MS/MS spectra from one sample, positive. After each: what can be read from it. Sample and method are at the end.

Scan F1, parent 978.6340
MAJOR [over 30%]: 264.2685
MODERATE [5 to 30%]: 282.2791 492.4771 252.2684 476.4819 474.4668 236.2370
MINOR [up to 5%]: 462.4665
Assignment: Tentatively iGb3Cer d18:1/14:0, CCCCCCCCCCCCCC=CC(O)C(COC1OC(CO)C(OC2OC(CO)C(O)C(OC3OC(CO)C(O)C(O)C3O)C2O)C(O)C1O)NC(=O)CCCCCCCCCCCCC or a related isomer (C50H93NO18, [M+H-H2O]+). Likely class: Sphingolipids. Observed at 44.4 min.
Fragment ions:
  236.2370 C16H30N+
  252.2684 C17H34N+
  264.2685 C18H34N+
  282.2791 C18H36NO+
  474.4668 C32H60NO+
  476.4819 C32H62NO+
  492.4771 C32H62NO2+
Structure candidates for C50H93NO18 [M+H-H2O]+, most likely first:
  CCCCCCCCCCCCCC=CC(O)C(COC1OC(CO)C(OC2OC(CO)C(OC3OC(CO)C(O)C(O)C3O)C(O)C2O)C(O)C1O)NC(=O)CCCCCCCCCCCCC, p=0.24
  iGb3Cer d18:1/14:0, CCCCCCCCCCCCCC=CC(O)C(COC1OC(CO)C(OC2OC(CO)C(O)C(OC3OC(CO)C(O)C(O)C3O)C2O)C(O)C1O)NC(=O)CCCCCCCCCCCCC, p=0.14
  other, p=0.62

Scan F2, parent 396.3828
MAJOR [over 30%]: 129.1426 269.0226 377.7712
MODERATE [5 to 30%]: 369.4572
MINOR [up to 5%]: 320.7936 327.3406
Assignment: Tentative composition C25H50NO2+. A better scan would help confirm this. Some main peaks are unassigned, so the spectrum may be mixed. Observed at 44.5 min.

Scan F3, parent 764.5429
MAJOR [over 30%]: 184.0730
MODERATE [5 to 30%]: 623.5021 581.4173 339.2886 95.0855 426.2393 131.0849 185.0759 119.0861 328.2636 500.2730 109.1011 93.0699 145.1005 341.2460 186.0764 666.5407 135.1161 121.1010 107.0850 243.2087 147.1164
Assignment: Tentative composition C40H79NO10P+. Likely class: Glycerophospholipids. Observed at 44.5 min.
Fragment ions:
  93.0699 C7H9+
  95.0855 C7H11+
  107.0850 C8H11+
  109.1011 C8H13+
  119.0861 C9H11+
  121.1010 C9H13+
  131.0849 C10H11+
  135.1161 C10H15+
  145.1005 C11H13+
  147.1164 C11H15+
  184.0730 C5H15NO4P+
  243.2087 C18H27+
  328.2636 C22H34NO+
  339.2886 C21H39O3+
  581.4173 C30H62O8P+ (C10H17NO2 lost)
  623.5021 C34H72O7P+ (C6H7NO3 lost)
  666.5407 C36H77NO7P+ (C4H2O3 lost)

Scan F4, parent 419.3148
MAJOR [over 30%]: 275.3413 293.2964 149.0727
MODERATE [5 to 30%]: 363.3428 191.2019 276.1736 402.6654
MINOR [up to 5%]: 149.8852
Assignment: Ion formula C26H43O4+; adduct and structure open. A better scan would help confirm this. Some main peaks are unassigned, so the spectrum may be mixed. Observed at 44.6 min.

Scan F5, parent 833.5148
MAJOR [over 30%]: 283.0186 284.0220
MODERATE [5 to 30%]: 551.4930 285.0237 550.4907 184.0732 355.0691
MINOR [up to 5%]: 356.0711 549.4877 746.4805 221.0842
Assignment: Tentative composition C41H79NaO13P+. Likely class: Glycerophospholipids. Observed at 44.7 min.
Fragment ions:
  283.0186 C6H13NaO9P+

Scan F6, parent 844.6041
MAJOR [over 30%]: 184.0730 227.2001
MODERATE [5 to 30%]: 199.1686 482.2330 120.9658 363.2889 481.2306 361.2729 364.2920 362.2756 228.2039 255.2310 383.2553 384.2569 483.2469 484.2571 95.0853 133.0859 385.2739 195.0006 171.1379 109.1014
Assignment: Tentatively the lipid PS 40:2 (C46H86NO10P, [M+H]+). Observed at 44.7 min.
Fragment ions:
  95.0853 C7H11+
  109.1014 C8H13+
  171.1379 C10H19O2+
  184.0730 C5H15NO4P+
  199.1686 C12H23O2+
  227.2001 C14H27O2+
  255.2310 C16H31O2+
  361.2729 C23H37O3+
  363.2889 C23H39O3+

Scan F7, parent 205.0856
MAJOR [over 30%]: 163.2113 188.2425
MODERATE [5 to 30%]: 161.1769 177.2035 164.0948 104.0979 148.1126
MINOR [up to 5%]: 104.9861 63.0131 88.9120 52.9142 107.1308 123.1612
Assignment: Tentative composition C12H13O3+. A better scan would help confirm this. Some main peaks are unassigned, so the spectrum may be mixed. Observed at 44.8 min.

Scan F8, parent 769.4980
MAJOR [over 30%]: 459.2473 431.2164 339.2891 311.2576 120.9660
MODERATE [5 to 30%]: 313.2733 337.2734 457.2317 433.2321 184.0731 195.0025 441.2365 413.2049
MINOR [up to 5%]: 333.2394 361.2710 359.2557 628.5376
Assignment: Tentative composition C40H75NaO10P+. Likely class: Glycerophospholipids. Observed at 44.9 min.
Fragment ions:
  195.0025 C3H9NaO6P+
  313.2733 C19H37O3+

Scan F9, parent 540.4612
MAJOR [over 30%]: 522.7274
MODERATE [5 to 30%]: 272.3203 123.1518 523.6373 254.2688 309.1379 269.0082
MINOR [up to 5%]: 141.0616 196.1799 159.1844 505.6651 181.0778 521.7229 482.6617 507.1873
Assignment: Ion formula C32H62NO5+; adduct and structure open. A better scan would help confirm this. Some main peaks are unassigned, so the spectrum may be mixed. Observed at 45.0 min.

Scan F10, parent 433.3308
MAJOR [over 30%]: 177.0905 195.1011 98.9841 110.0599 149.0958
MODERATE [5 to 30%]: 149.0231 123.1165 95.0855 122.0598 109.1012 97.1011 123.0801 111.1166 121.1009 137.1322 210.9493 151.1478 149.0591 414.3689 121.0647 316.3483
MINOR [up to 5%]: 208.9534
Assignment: Tentative composition C27H45O4+. A better scan would help confirm this. Observed at 45.0 min.
Fragment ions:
  95.0855 C7H11+
  97.1011 C7H13+
  109.1012 C8H13+
  111.1166 C8H15+
  121.0647 C8H9O+
  121.1009 C9H13+
  123.0801 C8H11O+
  123.1165 C9H15+
  137.1322 C10H17+
  149.0231 C8H5O3+
  149.0591 C9H9O2+
  149.0958 C10H13O+
  151.1478 C11H19+
  177.0905 C11H13O2+
  195.1011 C11H15O3+

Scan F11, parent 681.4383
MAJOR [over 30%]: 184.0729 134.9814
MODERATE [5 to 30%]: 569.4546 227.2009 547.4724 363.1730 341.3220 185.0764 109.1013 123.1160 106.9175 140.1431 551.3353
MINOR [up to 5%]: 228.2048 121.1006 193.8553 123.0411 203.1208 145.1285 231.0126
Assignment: Small ions: 140.1431 C9H18N+, 109.1013 C8H13+. Formula: undetermined. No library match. Observed at 45.0 min.

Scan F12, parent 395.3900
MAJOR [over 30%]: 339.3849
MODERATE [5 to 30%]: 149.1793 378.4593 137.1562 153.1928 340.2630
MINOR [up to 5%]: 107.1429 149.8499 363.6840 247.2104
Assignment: Tentative composition C26H51O2+. A better scan would help confirm this. Some main peaks are unassigned, so the spectrum may be mixed. Observed at 45.1 min.

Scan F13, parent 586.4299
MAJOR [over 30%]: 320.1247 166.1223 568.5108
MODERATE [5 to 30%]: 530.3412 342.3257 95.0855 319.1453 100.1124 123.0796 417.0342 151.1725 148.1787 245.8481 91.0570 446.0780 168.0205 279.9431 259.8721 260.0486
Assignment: Small ions: 100.1124 C6H14N+, 95.0855 C7H11+. Formula: undetermined. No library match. Observed at 45.1 min.

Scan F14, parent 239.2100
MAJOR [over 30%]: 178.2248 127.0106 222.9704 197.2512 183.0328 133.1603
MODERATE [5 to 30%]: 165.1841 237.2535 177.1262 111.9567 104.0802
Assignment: Ion formula C14H27N2O+; adduct and structure open. A better scan would help confirm this. Some main peaks are unassigned, so the spectrum may be mixed. Observed at 45.2 min.

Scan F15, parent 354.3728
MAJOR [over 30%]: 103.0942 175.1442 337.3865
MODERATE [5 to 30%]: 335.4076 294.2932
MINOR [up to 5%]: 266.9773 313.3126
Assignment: Ion formula C23H48NO+; adduct and structure open. A better scan would help confirm this. Some main peaks are unassigned, so the spectrum may be mixed. Observed at 45.2 min.

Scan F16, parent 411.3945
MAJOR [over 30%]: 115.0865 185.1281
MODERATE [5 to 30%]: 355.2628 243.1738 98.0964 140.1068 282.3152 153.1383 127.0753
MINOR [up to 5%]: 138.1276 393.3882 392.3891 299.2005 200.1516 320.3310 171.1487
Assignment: Tentative composition C25H51N2O2+. Another ion of the same compound would help confirm this. Observed at 45.2 min.
Fragment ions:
  98.0964 C6H12N+
  115.0865 C5H11N2O+
  127.0753 C7H11O2+
  138.1276 C9H16N+
  140.1068 C8H14NO+
  153.1383 C9H17N2+
  185.1281 C9H17N2O2+
  282.3152 C19H40N+ (C6H11NO2 lost)

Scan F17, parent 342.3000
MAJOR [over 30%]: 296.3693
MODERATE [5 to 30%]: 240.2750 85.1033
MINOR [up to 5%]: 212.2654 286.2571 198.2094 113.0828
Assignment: Ion formula C20H40NO3+; adduct and structure open. A better scan would help confirm this. Some main peaks are unassigned, so the spectrum may be mixed. Observed at 45.3 min.

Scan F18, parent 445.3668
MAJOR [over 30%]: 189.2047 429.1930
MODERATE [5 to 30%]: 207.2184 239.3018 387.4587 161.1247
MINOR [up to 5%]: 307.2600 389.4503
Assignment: Tentative composition C27H50NaO3+. Another ion of the same compound would help confirm this. Some main peaks are unassigned, so the spectrum may be mixed. Observed at 45.6 min.

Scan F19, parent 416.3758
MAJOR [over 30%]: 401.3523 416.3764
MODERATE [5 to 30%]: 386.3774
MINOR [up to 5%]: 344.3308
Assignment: Tentative formulas, best first: C24H50NO4+ (100% of fragment height). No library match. Observed at 45.6 min.

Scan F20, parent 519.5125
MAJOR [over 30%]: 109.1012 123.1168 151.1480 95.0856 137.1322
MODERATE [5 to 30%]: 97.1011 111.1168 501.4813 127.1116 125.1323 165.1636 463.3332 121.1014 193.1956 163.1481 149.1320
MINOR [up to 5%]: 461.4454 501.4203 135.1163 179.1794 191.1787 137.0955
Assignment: Tentative formulas, best first: C35H67O2+ (87% of fragment height). Assuming C35H67O2+: fragments: 193.1956 C14H25+, 165.1636 C12H21+, 163.1481 C12H19+, 151.1480 C11H19+, 149.1320 C11H17+, 137.1322 C10H17+, 135.1163 C10H15+, 127.1116 C8H15O+, 125.1323 C9H17+, 123.1168 C9H15+, 121.1014 C9H13+, 111.1168 C8H15+, 109.1012 C8H13+, 97.1011 C7H13+, 95.0856 C7H11+. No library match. Observed at 45.7 min.

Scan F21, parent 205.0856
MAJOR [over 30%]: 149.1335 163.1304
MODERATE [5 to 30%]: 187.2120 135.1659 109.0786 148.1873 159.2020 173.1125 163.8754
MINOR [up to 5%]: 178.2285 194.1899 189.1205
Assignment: Tentative composition C12H13O3+. A better scan would help confirm this. Some main peaks are unassigned, so the spectrum may be mixed. Observed at 45.8 min.

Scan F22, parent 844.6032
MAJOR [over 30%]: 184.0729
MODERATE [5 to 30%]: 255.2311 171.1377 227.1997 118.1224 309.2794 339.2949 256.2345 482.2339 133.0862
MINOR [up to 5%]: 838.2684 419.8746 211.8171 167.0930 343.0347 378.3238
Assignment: Tentatively the lipid PS 40:2 (C46H86NO10P, [M+H]+). Observed at 45.9 min.
Fragment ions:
  118.1224 C6H16NO+
  171.1377 C10H19O2+
  184.0729 C5H15NO4P+
  227.1997 C14H27O2+
  255.2311 C16H31O2+
  309.2794 C20H37O2+

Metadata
Sample origin: Homo sapiens
Acquired on: LTQ Orbitrap Velos
Treatment: mock infection
Time: 36 h
Material: primary human airway epithelial cells
Method: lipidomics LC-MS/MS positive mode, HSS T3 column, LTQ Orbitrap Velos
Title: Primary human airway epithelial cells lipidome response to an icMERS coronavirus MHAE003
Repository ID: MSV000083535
